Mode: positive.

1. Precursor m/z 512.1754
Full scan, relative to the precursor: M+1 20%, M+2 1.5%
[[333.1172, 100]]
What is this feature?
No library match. Formula candidates: C23H30NO12+ (score 0.79, explains 56%). The first would be C23H26O12 as [M+NH4]+. RT 42.5 min. CE 35.

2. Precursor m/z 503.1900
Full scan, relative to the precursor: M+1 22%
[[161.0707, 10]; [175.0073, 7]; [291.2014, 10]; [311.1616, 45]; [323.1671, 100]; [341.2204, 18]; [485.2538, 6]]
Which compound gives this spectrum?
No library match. Formula: undetermined. RT 42.7 min. CE 35.

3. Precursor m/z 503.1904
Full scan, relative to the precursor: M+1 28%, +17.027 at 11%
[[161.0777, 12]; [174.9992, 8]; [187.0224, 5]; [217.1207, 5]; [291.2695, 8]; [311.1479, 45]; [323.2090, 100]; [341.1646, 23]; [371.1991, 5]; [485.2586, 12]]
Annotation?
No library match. Formula candidates: C25H29F2N4O3S+ (score 0.23, explains 78%). RT 42.6 min. CE 35.

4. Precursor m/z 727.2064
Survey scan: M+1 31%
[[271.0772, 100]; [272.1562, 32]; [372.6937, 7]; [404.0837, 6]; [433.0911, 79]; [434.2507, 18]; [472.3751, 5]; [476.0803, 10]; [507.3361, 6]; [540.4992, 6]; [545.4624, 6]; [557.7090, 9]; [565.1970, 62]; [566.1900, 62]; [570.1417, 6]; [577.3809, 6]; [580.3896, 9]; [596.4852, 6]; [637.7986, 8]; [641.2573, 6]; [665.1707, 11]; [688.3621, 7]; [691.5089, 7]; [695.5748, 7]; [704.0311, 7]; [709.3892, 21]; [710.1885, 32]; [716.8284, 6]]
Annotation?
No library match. Formula candidates: C26H40N4O18P+ (score 0.17, explains 58%). RT 42.7 min. CE 35.

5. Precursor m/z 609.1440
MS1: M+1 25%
[[271.0751, 100] = C19H11O2+; [433.2070, 6]]
What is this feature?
Likely formula C27H28O16 ([M+H]+, ion C27H29O16+). A better scan would help confirm this. RT 42.3 min. CE 35.
Candidates for C27H28O16 [M+H]+, with the chance of each: O=C(O)C1OC(Oc2cc(O)c3c(=O)cc(-c4ccc(OC5OC(CO)C(O)C(O)C5O)cc4)oc3c2)C(O)C(O)C1O (in silico): 0.09 | O=C(O)C1OC(Oc2ccc(-c3cc(=O)c4c(O)cc(OC5OC(CO)C(O)C(O)C5O)cc4o3)cc2)C(O)C(O)C1O (in silico): 0.05 | something else: 0.86

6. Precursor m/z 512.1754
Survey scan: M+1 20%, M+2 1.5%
[[333.0962, 100] = C17H17O7+]
Best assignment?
Best ion formula, uncertain: C23H30NO12+. RT 42.4 min. CE 35.

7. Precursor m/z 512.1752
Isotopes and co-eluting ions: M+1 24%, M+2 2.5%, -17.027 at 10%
[[333.1021, 100] = C10H21O12+]
Annotation?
Best ion formula, uncertain: C23H30NO12+. RT 42.3 min. CE 35.

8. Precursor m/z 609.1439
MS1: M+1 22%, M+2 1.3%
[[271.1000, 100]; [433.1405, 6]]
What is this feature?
The ion is C27H29O16+. A better scan would help confirm this. RT 42.3 min. CE 35.

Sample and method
Listed for the study as a whole: Petroselinum crispum, blank sample
Instrument: LTQ-FT (Thermo Fisher Scientific)
Sample metadata: organism: Petroselinum crispum; tissue: root; cultivar: Paramount
Title: LC-MS analysis of parsley
